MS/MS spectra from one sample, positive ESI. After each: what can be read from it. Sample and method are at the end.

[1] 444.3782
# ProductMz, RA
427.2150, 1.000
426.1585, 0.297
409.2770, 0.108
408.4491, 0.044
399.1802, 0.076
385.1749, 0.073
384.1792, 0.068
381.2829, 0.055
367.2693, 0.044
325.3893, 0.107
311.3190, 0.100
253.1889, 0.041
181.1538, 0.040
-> Reads as siloxane background ion. A better scan would help confirm this. It comes off at 624 s.

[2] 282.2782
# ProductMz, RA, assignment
282.2786, 1.000, C18H36NO+ (precursor)
265.2521, 0.302, C18H33O+
247.2416, 0.344, C18H31+
226.2165, 0.030, C14H28NO+
212.2007, 0.034, C13H26NO+
198.1851, 0.031, C12H24NO+
191.1791, 0.035, 
184.1693, 0.040, C11H22NO+
181.1584, 0.022, C12H21O+
177.1635, 0.054, 
170.1538, 0.041, C10H20NO+
167.1427, 0.028, C11H19O+
165.1634, 0.024, C12H21+
163.1480, 0.072, 
156.1382, 0.045, C9H18NO+
153.1273, 0.037, C10H17O+
151.1479, 0.026, C11H19+
149.1323, 0.097, C11H17+
142.1225, 0.064, C8H16NO+
139.1116, 0.045, C9H15O+
137.1324, 0.030, C10H17+
135.1167, 0.107, C10H15+
128.1068, 0.085, C7H14NO+
125.1323, 0.029, C9H17+
125.0959, 0.045, C8H13O+
123.1166, 0.045, C9H15+
121.1010, 0.068, C9H13+
114.0911, 0.096, C6H12NO+
111.1165, 0.084, C8H15+
111.0802, 0.049, C7H11O+
109.1009, 0.063, C8H13+
107.0852, 0.025, C8H11+
100.0753, 0.051, C5H10NO+
97.1008, 0.122, C7H13+
97.0644, 0.032, C6H9O+
95.0852, 0.077, C7H11+
-> A weak lead: FA 18:1 amide, C18H35NO, [M+H]+. It comes off at 596 s.

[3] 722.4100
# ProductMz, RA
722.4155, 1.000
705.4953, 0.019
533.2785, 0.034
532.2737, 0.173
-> Ion formula probably C42H57N3NaO6+. A better scan would help confirm this. It comes off at 652 s.

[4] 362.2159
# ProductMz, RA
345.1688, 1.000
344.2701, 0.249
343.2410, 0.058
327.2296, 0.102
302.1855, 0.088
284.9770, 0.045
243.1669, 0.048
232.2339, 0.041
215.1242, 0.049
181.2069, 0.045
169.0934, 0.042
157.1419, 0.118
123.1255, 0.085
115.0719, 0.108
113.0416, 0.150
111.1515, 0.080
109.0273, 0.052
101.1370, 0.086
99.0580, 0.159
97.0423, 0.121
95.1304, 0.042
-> The ion is C17H32NO7+. A better scan would help confirm this. It comes off at 668 s.

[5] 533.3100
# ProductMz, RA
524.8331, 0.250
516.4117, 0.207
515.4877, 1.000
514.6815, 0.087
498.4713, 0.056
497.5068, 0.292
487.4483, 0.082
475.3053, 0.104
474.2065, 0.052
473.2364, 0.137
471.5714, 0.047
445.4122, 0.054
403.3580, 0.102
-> Ion formula probably C30H45O8+. A better scan would help confirm this. Some main peaks are unassigned, so the spectrum may be mixed. It comes off at 632 s.

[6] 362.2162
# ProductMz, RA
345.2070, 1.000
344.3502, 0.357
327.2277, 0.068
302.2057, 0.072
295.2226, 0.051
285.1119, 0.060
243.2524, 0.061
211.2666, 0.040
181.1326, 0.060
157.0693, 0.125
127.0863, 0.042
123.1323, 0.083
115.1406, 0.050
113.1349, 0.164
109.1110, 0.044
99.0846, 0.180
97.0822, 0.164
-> The ion is C17H32NO7+. A better scan would help confirm this. It comes off at 625 s.

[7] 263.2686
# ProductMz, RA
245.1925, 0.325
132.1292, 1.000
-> Ion formula probably C14H35N2O2+. A better scan would help confirm this. Some main peaks are unassigned, so the spectrum may be mixed. It comes off at 620 s.

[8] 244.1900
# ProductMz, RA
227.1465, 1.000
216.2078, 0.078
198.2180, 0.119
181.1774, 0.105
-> The ion is C13H26NO3+. A better scan would help confirm this. Some main peaks are unassigned, so the spectrum may be mixed. It comes off at 627 s.

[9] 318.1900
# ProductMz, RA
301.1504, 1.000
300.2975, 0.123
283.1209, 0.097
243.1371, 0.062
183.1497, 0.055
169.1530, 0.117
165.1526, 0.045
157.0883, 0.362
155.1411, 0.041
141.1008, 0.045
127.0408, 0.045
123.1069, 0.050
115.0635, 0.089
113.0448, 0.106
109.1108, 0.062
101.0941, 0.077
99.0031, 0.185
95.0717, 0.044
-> The ion is C15H28NO6+. A better scan would help confirm this. It comes off at 629 s.

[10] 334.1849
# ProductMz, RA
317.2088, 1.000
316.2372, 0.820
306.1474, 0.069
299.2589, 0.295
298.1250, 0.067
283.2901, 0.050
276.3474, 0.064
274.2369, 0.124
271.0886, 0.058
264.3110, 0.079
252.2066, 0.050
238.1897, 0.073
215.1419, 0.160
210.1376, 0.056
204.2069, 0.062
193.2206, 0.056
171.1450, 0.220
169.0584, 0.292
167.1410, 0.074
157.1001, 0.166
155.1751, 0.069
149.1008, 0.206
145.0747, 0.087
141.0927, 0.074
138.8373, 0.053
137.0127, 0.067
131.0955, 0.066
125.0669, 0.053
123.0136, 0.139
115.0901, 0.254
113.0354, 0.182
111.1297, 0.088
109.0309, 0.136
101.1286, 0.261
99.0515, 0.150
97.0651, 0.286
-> Low-mass fragments fit 97.0651 C6H9O+. Formula: undetermined. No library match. It comes off at 669 s.

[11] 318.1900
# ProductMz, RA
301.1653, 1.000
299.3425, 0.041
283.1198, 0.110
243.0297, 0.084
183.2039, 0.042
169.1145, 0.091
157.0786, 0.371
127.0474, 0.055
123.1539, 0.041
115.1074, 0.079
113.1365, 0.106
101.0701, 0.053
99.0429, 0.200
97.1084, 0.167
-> Ion formula probably C15H28NO6+. A better scan would help confirm this. It comes off at 663 s.

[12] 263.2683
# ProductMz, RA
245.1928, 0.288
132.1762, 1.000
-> Ion formula probably C14H35N2O2+. A better scan would help confirm this. Some main peaks are unassigned, so the spectrum may be mixed. It comes off at 646 s.

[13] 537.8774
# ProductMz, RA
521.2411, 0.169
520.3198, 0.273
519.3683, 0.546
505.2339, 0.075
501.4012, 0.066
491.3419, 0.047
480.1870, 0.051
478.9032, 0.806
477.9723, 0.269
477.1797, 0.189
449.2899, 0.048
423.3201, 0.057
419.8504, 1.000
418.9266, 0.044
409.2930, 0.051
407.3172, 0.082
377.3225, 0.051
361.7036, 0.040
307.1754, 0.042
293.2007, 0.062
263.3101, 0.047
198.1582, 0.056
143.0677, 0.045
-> Reads as inorganic or metal-containing ion. A better scan would help confirm this. It comes off at 642 s.

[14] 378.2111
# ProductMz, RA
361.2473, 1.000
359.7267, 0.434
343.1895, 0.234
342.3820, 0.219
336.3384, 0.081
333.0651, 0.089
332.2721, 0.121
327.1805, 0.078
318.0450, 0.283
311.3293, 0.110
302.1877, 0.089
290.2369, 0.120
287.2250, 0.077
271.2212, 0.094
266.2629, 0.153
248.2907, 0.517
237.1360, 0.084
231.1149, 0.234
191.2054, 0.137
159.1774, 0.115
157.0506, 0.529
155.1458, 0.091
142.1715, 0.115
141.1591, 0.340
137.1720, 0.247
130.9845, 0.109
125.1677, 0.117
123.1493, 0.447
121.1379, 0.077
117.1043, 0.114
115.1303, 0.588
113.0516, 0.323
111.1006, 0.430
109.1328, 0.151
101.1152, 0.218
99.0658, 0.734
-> Low-mass fragments fit 157.0506 C8H5N4+, 99.0658 C3H7N4+. Formula: undetermined. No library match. It comes off at 613 s.

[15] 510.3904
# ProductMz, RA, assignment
510.3906, 0.656, C26H57NO6P+ (precursor)
184.0731, 0.220, C5H15NO4P+
104.1066, 1.000, C5H14NO+
-> Likely the lipid LPC O-18:0 (C26H56NO6P, [M+H]+). It comes off at 605 s.

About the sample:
Instrument: LTQ Velos ETD
This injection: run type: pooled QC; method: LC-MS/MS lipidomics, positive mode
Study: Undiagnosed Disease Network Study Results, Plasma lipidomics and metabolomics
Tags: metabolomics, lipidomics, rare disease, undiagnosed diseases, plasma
